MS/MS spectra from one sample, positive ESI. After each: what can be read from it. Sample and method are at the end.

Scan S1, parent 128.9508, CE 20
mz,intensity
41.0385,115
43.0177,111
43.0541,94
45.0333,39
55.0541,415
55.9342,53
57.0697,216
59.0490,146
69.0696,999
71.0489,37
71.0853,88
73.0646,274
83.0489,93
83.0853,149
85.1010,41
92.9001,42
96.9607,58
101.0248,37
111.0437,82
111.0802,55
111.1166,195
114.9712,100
Unassigned. RT = 402 s

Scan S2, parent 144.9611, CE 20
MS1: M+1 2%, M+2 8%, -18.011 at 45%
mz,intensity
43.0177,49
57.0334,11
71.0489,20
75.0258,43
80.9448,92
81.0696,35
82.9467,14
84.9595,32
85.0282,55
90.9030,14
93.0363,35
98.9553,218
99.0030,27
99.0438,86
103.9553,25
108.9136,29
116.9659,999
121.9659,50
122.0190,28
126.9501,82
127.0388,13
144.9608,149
Neutral losses: CO to 116.9659, CH2O2 to 98.9553. RT = 403 s

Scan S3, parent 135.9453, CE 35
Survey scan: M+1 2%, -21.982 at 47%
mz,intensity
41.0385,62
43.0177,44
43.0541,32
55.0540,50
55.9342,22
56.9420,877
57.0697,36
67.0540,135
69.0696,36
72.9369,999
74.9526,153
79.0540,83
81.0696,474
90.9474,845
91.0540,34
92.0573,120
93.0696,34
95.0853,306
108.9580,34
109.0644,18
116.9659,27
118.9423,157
Reads as iron adduct ion (FeCH4O4+). RT = 404 s

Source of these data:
Organism or sample type: Homo sapiens
MS platform: Thermo Orbitrap Fusion Lumos Tribrid
Study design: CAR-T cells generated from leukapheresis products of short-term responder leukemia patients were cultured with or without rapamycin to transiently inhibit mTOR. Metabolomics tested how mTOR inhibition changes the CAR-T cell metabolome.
Run details: material: CAR-T cells; treatment: untreated control; method: reversed-phase positive mode; health: leukemia, short-term responder to CD19 CAR T therapy
Data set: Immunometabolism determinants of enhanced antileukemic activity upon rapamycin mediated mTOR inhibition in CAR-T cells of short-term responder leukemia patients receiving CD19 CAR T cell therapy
